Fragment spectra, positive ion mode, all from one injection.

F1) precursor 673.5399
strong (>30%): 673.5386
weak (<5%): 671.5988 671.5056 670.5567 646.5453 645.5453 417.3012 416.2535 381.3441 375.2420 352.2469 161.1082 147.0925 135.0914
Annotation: Losses from the precursor: CO to 645.5453. Formula: undetermined. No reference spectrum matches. RT 10.5 min.

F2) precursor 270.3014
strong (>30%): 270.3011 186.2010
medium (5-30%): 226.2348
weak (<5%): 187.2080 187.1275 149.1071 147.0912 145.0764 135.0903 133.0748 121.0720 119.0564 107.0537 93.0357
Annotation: Formula: undetermined. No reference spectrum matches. RT 11.3 min.

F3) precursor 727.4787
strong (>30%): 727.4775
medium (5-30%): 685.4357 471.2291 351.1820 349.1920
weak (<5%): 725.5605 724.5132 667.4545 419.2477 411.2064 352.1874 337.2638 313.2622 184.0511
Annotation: Losses from the precursor: C2H4O2 to 667.4545. Formula: undetermined. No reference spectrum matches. RT 9.7 min.

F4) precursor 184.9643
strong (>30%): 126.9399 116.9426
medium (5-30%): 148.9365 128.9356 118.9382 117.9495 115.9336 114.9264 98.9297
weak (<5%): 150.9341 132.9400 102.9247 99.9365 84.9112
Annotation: Likely inorganic or metal-containing ion. Confidence 0.80. RT 12.3 min.

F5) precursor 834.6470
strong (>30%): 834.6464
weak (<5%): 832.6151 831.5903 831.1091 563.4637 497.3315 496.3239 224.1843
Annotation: Best ion formula, uncertain: C47H89NNaO9+. Another ion of the same compound would help confirm this. RT 11.2 min.

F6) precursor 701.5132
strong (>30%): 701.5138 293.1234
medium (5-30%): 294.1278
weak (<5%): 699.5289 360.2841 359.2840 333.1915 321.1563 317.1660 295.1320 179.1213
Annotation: Formula candidates: C38H73N2O7S+ 0.09. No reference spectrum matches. RT 12.0 min.

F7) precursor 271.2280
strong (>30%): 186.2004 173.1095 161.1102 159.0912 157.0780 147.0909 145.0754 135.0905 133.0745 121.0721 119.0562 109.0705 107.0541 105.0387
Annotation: Formula: undetermined. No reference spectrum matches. RT 10.1 min.

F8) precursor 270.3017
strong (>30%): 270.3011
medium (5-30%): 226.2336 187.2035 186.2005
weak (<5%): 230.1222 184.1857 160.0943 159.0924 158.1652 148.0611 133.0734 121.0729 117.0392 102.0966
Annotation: Formula: undetermined. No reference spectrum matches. RT 11.9 min.

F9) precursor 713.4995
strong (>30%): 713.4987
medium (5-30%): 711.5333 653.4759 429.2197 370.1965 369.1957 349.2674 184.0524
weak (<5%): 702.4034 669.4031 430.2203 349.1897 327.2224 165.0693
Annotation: Losses from the precursor: C2H4O2 to 653.4759. Formula: undetermined. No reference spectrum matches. RT 9.8 min.

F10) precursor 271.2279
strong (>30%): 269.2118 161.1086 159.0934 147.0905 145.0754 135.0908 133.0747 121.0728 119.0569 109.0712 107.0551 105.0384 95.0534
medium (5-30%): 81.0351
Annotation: Formula: undetermined. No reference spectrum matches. RT 10.2 min.

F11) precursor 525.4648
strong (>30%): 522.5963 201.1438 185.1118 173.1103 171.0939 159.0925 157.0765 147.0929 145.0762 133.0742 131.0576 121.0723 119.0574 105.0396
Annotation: By mass alone: 157.0765 C10H9N2+, 145.0762 C9H9N2+. Formula: undetermined. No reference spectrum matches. RT 10.8 min.

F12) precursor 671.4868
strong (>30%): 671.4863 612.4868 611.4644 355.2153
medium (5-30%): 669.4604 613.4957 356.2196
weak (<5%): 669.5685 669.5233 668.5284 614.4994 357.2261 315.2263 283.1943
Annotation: Tentatively Uvaricin, CCCCCCCCCCC(OC(C)=O)C1CCC(C2CCC(C(O)CCCCCCCCCCCCC3=CC(C)OC3=O)O2)O1 or a related isomer (C39H68O7, [M+Na]+). Much of the strong signal is not assigned to this ion. RT 10.0 min.

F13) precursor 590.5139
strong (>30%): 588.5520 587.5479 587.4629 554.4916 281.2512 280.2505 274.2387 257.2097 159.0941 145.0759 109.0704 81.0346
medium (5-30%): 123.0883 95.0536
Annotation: Losses from the precursor: 2 H2O to 554.4916. By mass alone: 145.0759 C9H9N2+. Formula: undetermined. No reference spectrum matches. RT 10.1 min.

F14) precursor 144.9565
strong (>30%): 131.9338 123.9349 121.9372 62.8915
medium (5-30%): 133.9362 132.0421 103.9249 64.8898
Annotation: Likely inorganic or metal-containing ion. Confidence 0.80. RT 12.2 min.

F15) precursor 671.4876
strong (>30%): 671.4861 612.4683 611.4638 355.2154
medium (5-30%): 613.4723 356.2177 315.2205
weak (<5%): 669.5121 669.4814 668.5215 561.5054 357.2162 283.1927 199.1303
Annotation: Best ion formula, uncertain: C39H68NaO7+. RT 10.0 min.

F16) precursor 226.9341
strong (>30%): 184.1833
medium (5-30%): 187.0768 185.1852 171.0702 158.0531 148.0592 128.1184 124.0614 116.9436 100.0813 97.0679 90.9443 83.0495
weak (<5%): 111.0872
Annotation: Formula: undetermined. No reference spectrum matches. RT 12.2 min.

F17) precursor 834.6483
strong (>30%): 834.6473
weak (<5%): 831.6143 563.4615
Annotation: Best ion formula, uncertain: C47H89NNaO9+. Another ion of the same compound would help confirm this. RT 11.1 min.

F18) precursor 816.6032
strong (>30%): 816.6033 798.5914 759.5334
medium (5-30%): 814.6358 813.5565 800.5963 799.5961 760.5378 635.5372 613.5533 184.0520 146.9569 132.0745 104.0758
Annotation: Losses from the precursor: H2O to 798.5914, C4H8 to 760.5378. Formula: undetermined. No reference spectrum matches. RT 9.7 min.

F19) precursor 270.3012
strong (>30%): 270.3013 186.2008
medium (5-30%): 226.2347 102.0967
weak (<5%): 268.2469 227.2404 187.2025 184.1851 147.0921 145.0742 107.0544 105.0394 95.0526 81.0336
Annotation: Formula: undetermined. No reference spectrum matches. RT 11.3 min.

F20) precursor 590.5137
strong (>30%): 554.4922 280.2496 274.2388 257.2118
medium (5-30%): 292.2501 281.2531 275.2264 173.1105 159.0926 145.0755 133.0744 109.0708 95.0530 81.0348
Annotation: Losses from the precursor: 2 H2O to 554.4922. By mass alone: 145.0755 C9H9N2+. Formula: undetermined. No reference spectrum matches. RT 10.1 min.

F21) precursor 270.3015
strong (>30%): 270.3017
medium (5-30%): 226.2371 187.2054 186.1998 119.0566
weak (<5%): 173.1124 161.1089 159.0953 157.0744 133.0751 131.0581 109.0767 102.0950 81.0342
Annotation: Formula: undetermined. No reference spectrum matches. RT 11.2 min.

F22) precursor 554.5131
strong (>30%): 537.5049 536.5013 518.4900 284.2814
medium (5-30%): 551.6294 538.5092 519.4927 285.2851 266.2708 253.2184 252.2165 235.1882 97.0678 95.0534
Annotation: Losses from the precursor: H2O to 536.5013, 2 H2O to 518.4900. Formula: undetermined. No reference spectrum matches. RT 10.2 min.

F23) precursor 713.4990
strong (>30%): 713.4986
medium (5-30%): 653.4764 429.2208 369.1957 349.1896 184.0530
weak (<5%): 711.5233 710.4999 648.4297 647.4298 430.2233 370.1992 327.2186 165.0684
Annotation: Losses from the precursor: C2H4O2 to 653.4764. Formula: undetermined. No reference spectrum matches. RT 9.7 min.

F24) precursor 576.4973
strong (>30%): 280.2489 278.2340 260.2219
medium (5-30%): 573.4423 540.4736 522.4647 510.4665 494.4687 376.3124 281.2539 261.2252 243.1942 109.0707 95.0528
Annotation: Losses from the precursor: 2 H2O to 540.4736, 3 H2O to 522.4647. Formula: undetermined. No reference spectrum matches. RT 9.8 min.

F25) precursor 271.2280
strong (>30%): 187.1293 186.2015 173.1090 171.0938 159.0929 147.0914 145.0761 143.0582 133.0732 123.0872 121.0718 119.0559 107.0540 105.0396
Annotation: Formula: undetermined. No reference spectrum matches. RT 10.5 min.

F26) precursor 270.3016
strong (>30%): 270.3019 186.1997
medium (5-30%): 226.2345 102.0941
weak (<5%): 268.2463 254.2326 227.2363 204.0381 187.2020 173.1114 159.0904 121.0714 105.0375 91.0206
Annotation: Formula: undetermined. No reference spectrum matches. RT 11.9 min.

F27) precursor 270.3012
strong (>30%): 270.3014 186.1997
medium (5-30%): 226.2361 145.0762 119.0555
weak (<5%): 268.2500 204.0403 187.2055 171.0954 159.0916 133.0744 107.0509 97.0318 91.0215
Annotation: Formula: undetermined. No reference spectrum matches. RT 11.3 min.

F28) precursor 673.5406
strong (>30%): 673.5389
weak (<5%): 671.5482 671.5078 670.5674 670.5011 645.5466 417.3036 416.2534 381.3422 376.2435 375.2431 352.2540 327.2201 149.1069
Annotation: By mass alone: 149.1069 C9H13N2+. Formula: undetermined. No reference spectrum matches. RT 10.4 min.

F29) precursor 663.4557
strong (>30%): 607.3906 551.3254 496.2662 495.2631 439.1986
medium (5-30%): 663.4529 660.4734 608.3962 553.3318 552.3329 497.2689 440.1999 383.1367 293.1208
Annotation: The ion is C42H64O4P+. A better scan would help confirm this. RT 11.0 min.

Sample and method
Organism or sample type: Sarcophyton glaucum
Mass spectrometer: maXis
Preparation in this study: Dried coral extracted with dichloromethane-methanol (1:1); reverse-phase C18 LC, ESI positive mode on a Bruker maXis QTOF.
Material: soft coral, dried
Method: C18 reverse phase, ESI positive, maXis
Extract: dichloromethane-methanol (1:1)
Setting: marine, 5-30 m depth
Data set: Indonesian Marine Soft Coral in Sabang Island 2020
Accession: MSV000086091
